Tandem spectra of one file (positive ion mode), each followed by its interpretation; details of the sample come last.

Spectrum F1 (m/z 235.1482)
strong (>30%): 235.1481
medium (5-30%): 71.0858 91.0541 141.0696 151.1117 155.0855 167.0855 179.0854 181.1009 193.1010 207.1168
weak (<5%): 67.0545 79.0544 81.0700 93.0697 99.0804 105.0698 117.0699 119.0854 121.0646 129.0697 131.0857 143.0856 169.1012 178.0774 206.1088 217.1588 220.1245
Ion formula probably C18H19+. RT 6.6 min.
Annotated peaks: m/z 67.0545 C5H7+; m/z 71.0858 C5H11+; m/z 79.0544 C6H7+; m/z 81.0700 C6H9+; m/z 91.0541 C7H7+; m/z 93.0697 C7H9+; m/z 105.0698 C8H9+; m/z 117.0699 C9H9+; m/z 119.0854 C9H11+; m/z 129.0697 C10H9+; m/z 131.0857 C10H11+; m/z 141.0696 C11H9+; m/z 143.0856 C11H11+; m/z 155.0855 C12H11+; m/z 167.0855 C13H11+; m/z 169.1012 C13H13+; m/z 178.0774 C14H10+•; m/z 179.0854 C14H11+; m/z 181.1009 C14H13+; m/z 193.1010 C15H13+; m/z 206.1088 C16H14+•; m/z 207.1168 C16H15+; m/z 220.1245 C17H16+•; m/z 235.1481 precursor

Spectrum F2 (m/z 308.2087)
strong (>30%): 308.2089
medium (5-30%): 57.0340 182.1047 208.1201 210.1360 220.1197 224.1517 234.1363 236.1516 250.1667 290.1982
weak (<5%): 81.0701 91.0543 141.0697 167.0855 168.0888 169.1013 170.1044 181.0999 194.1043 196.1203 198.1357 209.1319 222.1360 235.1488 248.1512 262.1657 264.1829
Neutral losses: H2O to 290.1982, C2H6O to 262.1657. By mass alone: 169.1013 C13H13+, 141.0697 C11H9+, 91.0543 C7H7+, 81.0701 C6H9+, 57.0340 C3H5O+. Often a marker: 91.0543 (benzyl or tropylium); isomers are possible. Formula: undetermined. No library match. RT 6.6 min.

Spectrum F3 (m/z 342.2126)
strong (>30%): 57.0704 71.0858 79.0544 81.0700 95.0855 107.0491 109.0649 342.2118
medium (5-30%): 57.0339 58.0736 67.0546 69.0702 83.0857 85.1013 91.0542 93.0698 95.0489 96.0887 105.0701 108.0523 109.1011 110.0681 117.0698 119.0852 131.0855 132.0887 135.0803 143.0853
Candidate ion formulas, none certain: C14H32NO8+, score 0.75. Assuming C14H32NO8+: peaks explained: 143.0853 C11H11+, 135.0803 C9H11O+, 131.0855 C10H11+, 119.0852 C9H11+, 117.0698 C9H9+, 109.1011 C8H13+, 109.0649 C7H9O+, 107.0491 C7H7O+, 105.0701 C8H9+, 95.0855 C7H11+, 95.0489 C6H7O+, 93.0698 C7H9+, 91.0542 C7H7+, 85.1013 C6H13+, 83.0857 C6H11+, 81.0700 C6H9+, 79.0544 C6H7+, 71.0858 C5H11+, 69.0702 C5H9+, 67.0546 C5H7+, 57.0704 C4H9+, 57.0339 C3H5O+. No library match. RT 6.7 min.

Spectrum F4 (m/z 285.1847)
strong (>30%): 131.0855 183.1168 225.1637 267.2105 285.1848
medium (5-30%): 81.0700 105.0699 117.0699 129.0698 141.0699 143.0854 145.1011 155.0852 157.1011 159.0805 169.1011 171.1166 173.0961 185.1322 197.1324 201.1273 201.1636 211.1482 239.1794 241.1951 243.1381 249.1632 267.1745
Composition C19H25O2+; not identified further. RT 6.7 min.
Annotated peaks: m/z 81.0700 C6H9+; m/z 105.0699 C8H9+; m/z 117.0699 C9H9+; m/z 129.0698 C10H9+; m/z 131.0855 C10H11+; m/z 141.0699 C11H9+; m/z 143.0854 C11H11+; m/z 145.1011 C11H13+; m/z 155.0852 C12H11+; m/z 157.1011 C12H13+; m/z 159.0805 C11H11O+; m/z 169.1011 C13H13+; m/z 171.1166 C13H15+; m/z 173.0961 C12H13O+; m/z 183.1168 C14H15+; m/z 185.1322 C14H17+; m/z 197.1324 C15H17+; m/z 201.1273 C14H17O+; m/z 201.1636 C15H21+; m/z 211.1482 C16H19+; m/z 225.1637 C17H21+; m/z 239.1794 C18H23+; m/z 241.1951 C18H25+; m/z 243.1381 C16H19O2+; m/z 249.1632 C19H21+; m/z 267.1745 C19H23O+; m/z 285.1848 precursor

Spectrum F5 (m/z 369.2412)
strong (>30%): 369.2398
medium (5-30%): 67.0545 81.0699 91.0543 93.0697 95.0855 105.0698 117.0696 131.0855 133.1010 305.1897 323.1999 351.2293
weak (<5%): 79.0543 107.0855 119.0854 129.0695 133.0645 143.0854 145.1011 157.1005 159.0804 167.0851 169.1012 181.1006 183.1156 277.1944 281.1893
Neutral losses: C2H6O to 323.1999. By mass alone: 169.1012 C13H13+, 157.1005 C12H13+, 145.1011 C11H13+, 143.0854 C11H11+, 133.1010 C10H13+, 131.0855 C10H11+, 129.0695 C10H9+, 119.0854 C9H11+, 117.0696 C9H9+, 107.0855 C8H11+, 105.0698 C8H9+, 95.0855 C7H11+, 93.0697 C7H9+, 91.0543 C7H7+, 81.0699 C6H9+, 79.0543 C6H7+, 67.0545 C5H7+. Often a marker: 91.0543 (benzyl or tropylium); isomers are possible. Formula: undetermined. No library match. RT 6.7 min.

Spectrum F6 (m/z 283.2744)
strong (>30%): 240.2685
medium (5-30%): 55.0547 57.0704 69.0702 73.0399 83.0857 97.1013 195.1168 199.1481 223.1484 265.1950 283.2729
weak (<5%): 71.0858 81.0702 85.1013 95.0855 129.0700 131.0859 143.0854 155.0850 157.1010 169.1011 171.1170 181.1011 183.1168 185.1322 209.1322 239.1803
Likely formula C17H34N2O ([M+H]+, ion C17H35N2O+). RT 6.7 min.
Possible structures for C17H34N2O [M+H]+ (probability): [(Z)-hexadec-7-enyl]urea, CCCCCCCCC=CCCCCCCNC(N)=O: 0.30; something else: 0.70
Annotated peaks: m/z 55.0547 C4H7+; m/z 57.0704 C4H9+; m/z 69.0702 C5H9+; m/z 71.0858 C5H11+; m/z 73.0399 C2H5N2O+; m/z 83.0857 C6H11+; m/z 97.1013 C7H13+; m/z 240.2685 C16H34N+; m/z 283.2729 precursor

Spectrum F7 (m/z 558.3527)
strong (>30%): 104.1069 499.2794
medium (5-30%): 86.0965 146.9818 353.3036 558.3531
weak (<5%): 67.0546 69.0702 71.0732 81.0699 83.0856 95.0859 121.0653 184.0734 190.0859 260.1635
A weak lead: LPC 19:1, C27H54NO7P, [M+Na]+. RT 6.8 min.
Annotated peaks: m/z 86.0965 C5H12N+; m/z 104.1069 C5H14NO+; m/z 146.9818 C2H5NaO4P+; m/z 499.2794 C24H45NaO7P+; m/z 558.3531 precursor

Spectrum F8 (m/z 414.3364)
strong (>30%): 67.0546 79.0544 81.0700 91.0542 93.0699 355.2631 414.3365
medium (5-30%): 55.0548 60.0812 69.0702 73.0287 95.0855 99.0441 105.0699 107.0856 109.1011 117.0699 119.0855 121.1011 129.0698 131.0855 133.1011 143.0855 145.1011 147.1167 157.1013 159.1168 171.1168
Likely the lipid FA 22:6 ester of choline (C27H44NO2, [M]+). RT 6.8 min.
Annotated peaks: m/z 55.0548 C4H7+; m/z 60.0812 C3H10N+; m/z 67.0546 C5H7+; m/z 69.0702 C5H9+; m/z 73.0287 C3H5O2+; m/z 79.0544 C6H7+; m/z 81.0700 C6H9+; m/z 91.0542 C7H7+; m/z 93.0699 C7H9+; m/z 95.0855 C7H11+; m/z 99.0441 C5H7O2+; m/z 105.0699 C8H9+; m/z 107.0856 C8H11+; m/z 109.1011 C8H13+; m/z 117.0699 C9H9+; m/z 119.0855 C9H11+; m/z 121.1011 C9H13+; m/z 129.0698 C10H9+; m/z 131.0855 C10H11+; m/z 133.1011 C10H13+; m/z 143.0855 C11H11+; m/z 145.1011 C11H13+; m/z 147.1167 C11H15+; m/z 157.1013 C12H13+; m/z 159.1168 C12H15+; m/z 171.1168 C13H15+; m/z 355.2631 C24H35O2+; m/z 414.3365 precursor

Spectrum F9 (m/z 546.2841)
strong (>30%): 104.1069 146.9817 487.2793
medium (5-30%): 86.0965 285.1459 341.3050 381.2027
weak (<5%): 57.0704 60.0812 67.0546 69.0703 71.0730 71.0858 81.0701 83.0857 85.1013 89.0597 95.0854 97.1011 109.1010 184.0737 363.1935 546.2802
Ion formula probably C26H45NO9P+. This spectrum alone may not be enough to confirm it. RT 6.8 min.
Annotated peaks: m/z 86.0965 C5H12N+; m/z 104.1069 C5H14NO+; m/z 285.1459 C11H26O6P+; m/z 341.3050 C21H41O3+; m/z 381.2027 C17H34O7P+; m/z 546.2802 precursor

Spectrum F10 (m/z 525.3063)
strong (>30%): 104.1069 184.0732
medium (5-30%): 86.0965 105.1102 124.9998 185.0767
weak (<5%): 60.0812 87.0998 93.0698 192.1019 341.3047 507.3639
By mass alone: 104.1069 C5H14NO+, 86.0965 C5H12N+. Often a marker: 104.1069 (choline); isomers are possible. Formula: undetermined. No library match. RT 6.8 min.

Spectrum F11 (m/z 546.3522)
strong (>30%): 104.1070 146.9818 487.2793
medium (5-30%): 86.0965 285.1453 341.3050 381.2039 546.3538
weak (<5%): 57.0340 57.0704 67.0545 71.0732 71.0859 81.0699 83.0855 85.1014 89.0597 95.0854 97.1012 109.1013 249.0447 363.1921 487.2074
Likely formula C26H54NO7P ([M+Na]+, ion C26H54NNaO7P+). RT 6.8 min.
Annotated peaks: m/z 57.0704 C4H9+; m/z 71.0859 C5H11+; m/z 86.0965 C5H12N+; m/z 104.1070 C5H14NO+; m/z 146.9818 C2H5NaO4P+; m/z 341.3050 C21H41O3+; m/z 381.2039 C17H34O7P+; m/z 487.2793 C23H45NaO7P+; m/z 546.3538 precursor

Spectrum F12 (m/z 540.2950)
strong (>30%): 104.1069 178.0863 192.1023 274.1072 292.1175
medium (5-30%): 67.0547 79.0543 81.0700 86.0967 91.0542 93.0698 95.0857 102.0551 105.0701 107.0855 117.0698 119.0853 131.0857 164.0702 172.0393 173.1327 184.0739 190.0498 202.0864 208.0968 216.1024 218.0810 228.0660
Ion formula probably C31H42NO7+. RT 6.8 min.
Annotated peaks: m/z 67.0547 C5H7+; m/z 79.0543 C6H7+; m/z 81.0700 C6H9+; m/z 86.0967 C5H12N+; m/z 91.0542 C7H7+; m/z 93.0698 C7H9+; m/z 95.0857 C7H11+; m/z 102.0551 C4H8NO2+; m/z 104.1069 C5H14NO+; m/z 105.0701 C8H9+; m/z 107.0855 C8H11+; m/z 117.0698 C9H9+; m/z 119.0853 C9H11+; m/z 131.0857 C10H11+; m/z 164.0702 C9H10NO2+; m/z 172.0393 C10H6NO2+; m/z 173.1327 C13H17+; m/z 178.0863 C10H12NO2+; m/z 184.0739 C9H12O4+•; m/z 190.0498 C10H8NO3+; m/z 192.1023 C11H14NO2+; m/z 202.0864 C12H12NO2+; m/z 208.0968 C11H14NO3+; m/z 216.1024 C13H14NO2+; m/z 218.0810 C12H12NO3+; m/z 228.0660 C13H10NO3+; m/z 274.1072 C15H16NO4+; m/z 292.1175 C15H18NO5+

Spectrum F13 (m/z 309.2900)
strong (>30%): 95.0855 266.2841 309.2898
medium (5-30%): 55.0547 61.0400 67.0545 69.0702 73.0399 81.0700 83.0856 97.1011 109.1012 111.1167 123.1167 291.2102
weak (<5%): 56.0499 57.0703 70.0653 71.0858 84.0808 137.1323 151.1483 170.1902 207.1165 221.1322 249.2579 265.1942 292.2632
Tentatively [(9Z,12Z)-octadeca-9,12-dienyl]urea, CCCCCC=CCC=CCCCCCCCCNC(N)=O or a related isomer (C19H36N2O, [M+H]+). RT 6.9 min.
Possible structures for C19H36N2O [M+H]+ (probability): [(9Z,12Z)-octadeca-9,12-dienyl]urea, CCCCCC=CCC=CCCCCCCCCNC(N)=O: 0.35; something else: 0.65
Annotated peaks: m/z 55.0547 C4H7+; m/z 56.0499 C3H6N+; m/z 57.0703 C4H9+; m/z 67.0545 C5H7+; m/z 69.0702 C5H9+; m/z 71.0858 C5H11+; m/z 73.0399 C2H5N2O+; m/z 81.0700 C6H9+; m/z 83.0856 C6H11+; m/z 95.0855 C7H11+; m/z 97.1011 C7H13+; m/z 109.1012 C8H13+; m/z 111.1167 C8H15+; m/z 123.1167 C9H15+; m/z 137.1323 C10H17+; m/z 266.2841 C18H36N+; m/z 309.2898 precursor

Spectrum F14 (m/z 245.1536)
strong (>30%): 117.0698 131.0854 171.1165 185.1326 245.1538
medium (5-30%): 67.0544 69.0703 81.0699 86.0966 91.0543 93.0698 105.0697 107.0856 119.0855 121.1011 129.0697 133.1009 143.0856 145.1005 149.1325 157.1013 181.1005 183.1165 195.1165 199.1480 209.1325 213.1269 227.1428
Neutral losses: H2O to 227.1428, CH4O to 213.1269, 2 H2O to 209.1325, C2H4O2 to 185.1326. By mass alone: 171.1165 C13H15+, 157.1013 C12H13+, 149.1325 C11H17+, 143.0856 C11H11+, 133.1009 C10H13+, 131.0854 C10H11+, 129.0697 C10H9+, 121.1011 C9H13+, 119.0855 C9H11+, 117.0698 C9H9+, 107.0856 C8H11+, 105.0697 C8H9+, 93.0698 C7H9+, 91.0543 C7H7+, 86.0966 C5H12N+, 81.0699 C6H9+, 69.0703 C5H9+, 67.0544 C5H7+. Formula: undetermined. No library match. RT 6.9 min.

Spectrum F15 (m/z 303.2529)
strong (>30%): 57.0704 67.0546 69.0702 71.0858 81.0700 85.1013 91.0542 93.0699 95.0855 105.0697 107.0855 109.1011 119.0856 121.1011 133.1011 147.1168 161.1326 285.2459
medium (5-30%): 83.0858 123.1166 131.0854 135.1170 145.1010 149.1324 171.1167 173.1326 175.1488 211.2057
Likely formula C17H34O4 ([M+H]+, ion C17H35O4+). RT 7.0 min.
Annotated peaks: m/z 57.0704 C4H9+; m/z 67.0546 C5H7+; m/z 69.0702 C5H9+; m/z 71.0858 C5H11+; m/z 81.0700 C6H9+; m/z 83.0858 C6H11+; m/z 85.1013 C6H13+; m/z 91.0542 C7H7+; m/z 93.0699 C7H9+; m/z 95.0855 C7H11+; m/z 105.0697 C8H9+; m/z 107.0855 C8H11+; m/z 109.1011 C8H13+; m/z 119.0856 C9H11+; m/z 121.1011 C9H13+; m/z 123.1166 C9H15+; m/z 131.0854 C10H11+; m/z 133.1011 C10H13+; m/z 135.1170 C10H15+; m/z 145.1010 C11H13+; m/z 147.1168 C11H15+; m/z 149.1324 C11H17+; m/z 161.1326 C12H17+; m/z 211.2057 C14H27O+

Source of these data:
Source given for the study: environmental samples
Acquired on: Q Exactive
Method: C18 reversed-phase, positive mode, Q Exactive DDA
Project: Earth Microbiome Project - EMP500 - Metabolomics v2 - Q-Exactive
